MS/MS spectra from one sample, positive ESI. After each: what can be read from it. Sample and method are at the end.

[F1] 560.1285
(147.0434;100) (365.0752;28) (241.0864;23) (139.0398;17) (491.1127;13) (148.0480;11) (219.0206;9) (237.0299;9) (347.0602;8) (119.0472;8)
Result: Small ions: 139.0398 C7H7O3+. No confident formula. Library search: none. RT 4.3 min.

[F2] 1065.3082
(147.0441;100)[C9H7O2+] (309.0970;96)[C15H17O7+] (449.1082;37)[C21H21O11+] (303.0504;36)[C15H11O7+] (291.0866;24)[C15H15O6+] (145.0494;23)[C6H9O4+] (310.1000;17) (148.0472;10) (127.0389;10)[C6H7O3+] (450.1118;8)
Result: [M+H]+ of C48H56O27; a weak lead is CC1OC(Oc2cc(O)c3c(=O)c(OC4OC(COC5OC(C)C(OC(=O)C=Cc6ccc(O)cc6)C(OC6OC(CO)C(O)C(O)C6O)C5O)C(O)C(O)C4O)c(-c4ccc(O)c(O)c4)oc3c2)C(O)C(O)C1O or something close to it. RT 4.4 min.

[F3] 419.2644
(135.1172;100)[C10H15+] (133.1014;95)[C10H13+] (221.1889;48) (167.1436;41)[C11H19O+] (203.1802;34)[C15H23+] (149.1331;33)[C11H17+] (219.1730;29) (107.0854;27)[C8H11+] (147.1176;24)[C11H15+] (143.1066;21)[C8H15O2+]
Result: C21H39O8+; most likely C21H38O8 as [M+H]+. No structure assigned. RT 4.4 min.

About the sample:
Source given for the study: food metagenome
Instrument: maXis
Study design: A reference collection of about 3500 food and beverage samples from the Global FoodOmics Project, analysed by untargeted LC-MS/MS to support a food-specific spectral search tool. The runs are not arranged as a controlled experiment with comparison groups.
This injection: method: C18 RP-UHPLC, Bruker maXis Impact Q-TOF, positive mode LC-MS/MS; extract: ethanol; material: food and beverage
Project: Global Foodomics dataset 3500
Accession: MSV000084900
